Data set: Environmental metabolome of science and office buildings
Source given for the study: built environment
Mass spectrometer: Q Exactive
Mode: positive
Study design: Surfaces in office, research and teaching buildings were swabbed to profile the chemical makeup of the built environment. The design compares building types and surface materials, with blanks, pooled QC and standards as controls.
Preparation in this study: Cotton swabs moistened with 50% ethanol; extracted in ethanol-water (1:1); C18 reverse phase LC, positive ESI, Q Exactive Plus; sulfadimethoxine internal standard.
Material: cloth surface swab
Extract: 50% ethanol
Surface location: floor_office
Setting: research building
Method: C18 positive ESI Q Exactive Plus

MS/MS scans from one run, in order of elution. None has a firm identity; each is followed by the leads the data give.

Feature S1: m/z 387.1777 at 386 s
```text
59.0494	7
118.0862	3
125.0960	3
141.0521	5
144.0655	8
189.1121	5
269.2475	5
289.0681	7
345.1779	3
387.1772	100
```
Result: Fragment formulas: 289.0681 C13H14NaO6+, 189.1121 C9H17O4+, 141.0521 C5H10NaO3+, 59.0494 C3H7O+. Tentative composition C20H28NaO6+. (p = 0.75)

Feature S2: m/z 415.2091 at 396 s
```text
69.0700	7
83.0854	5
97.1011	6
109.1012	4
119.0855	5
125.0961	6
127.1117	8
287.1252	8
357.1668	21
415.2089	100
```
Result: Ion C22H32NaO6+, likely [M+Na]+ of C22H32O6; structure open. (p = 0.83)

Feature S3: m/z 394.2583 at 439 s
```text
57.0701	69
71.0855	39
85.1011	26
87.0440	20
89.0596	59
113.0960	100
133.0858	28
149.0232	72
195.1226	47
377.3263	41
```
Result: Fragment formulas: 149.0232 C8H5O3+, 113.0960 C7H13O+. Ion C22H36NO5+, likely [M+NH4]+ of C22H32O5; structure open. (p = 0.82)

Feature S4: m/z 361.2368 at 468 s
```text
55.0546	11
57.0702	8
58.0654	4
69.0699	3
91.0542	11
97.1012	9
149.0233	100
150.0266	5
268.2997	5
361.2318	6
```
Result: Ion C22H33O4+, likely [M+H]+ of C22H32O4; structure open. (p = 0.84)

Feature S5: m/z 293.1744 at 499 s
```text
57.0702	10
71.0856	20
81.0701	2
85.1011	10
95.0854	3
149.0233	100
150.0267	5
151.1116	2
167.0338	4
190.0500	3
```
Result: Main product ions: 149.0233 C8H5O3+, 71.0856 C5H11+. [M+H]+ of C17H24O4; a weak lead is 2-nonoxycarbonylbenzoic acid, CCCCCCCCCOC(=O)c1ccccc1C(=O)O or something close to it. (p = 0.52).
Ranked candidates for C17H24O4 [M+H]+: 18% monoisononyl phthalate, CC(C)CCCCCCOC(=O)c1ccccc1C(=O)O | 17% 2-nonoxycarbonylbenzoic acid, CCCCCCCCCOC(=O)c1ccccc1C(=O)O | 65% other

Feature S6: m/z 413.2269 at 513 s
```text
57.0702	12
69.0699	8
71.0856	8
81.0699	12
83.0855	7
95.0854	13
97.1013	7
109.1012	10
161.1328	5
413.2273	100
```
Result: Fragments with one fitting formula: 95.0854 C7H11+, 81.0699 C6H9+, 57.0702 C4H9+. Candidate ion formulas, none certain: C20H33N2O7+, score 0.11.

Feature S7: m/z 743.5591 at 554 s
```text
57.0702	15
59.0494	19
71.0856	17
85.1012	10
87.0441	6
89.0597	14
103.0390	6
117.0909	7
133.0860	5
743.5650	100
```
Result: Fragments with one fitting formula: 71.0856 C5H11+, 59.0494 C3H7O+, 57.0702 C4H9+.

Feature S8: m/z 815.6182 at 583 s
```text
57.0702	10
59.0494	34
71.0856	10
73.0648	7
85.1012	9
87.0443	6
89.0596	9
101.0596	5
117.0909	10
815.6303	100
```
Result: Fragments with one fitting formula: 117.0909 C6H13O2+, 71.0856 C5H11+, 59.0494 C3H7O+.

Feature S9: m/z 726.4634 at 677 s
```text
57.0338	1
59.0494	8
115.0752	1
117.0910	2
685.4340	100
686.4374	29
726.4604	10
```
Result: Fragments with one fitting formula: 59.0494 C3H7O+. Candidate ion formulas, none certain: C35H68NO14+, score 0.45.

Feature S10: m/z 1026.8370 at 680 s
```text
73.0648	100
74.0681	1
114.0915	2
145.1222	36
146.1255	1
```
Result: Fragments with one fitting formula: 145.1222 C8H17O2+, 73.0648 C4H9O+.

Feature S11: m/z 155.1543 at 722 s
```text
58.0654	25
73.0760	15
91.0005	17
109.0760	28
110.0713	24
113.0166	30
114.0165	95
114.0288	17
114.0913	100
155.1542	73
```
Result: Fragments with one fitting formula: 73.0760 C3H9N2+, 58.0654 C3H8N+.

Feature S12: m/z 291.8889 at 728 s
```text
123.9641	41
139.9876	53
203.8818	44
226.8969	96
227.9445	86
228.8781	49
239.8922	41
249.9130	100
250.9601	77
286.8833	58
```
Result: Likely inorganic or metal-containing ion. (p = 0.80)

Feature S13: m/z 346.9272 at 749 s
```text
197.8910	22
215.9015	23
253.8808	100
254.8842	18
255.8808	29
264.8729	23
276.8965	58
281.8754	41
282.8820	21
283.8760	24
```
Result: Likely inorganic or metal-containing ion. (p = 0.80)
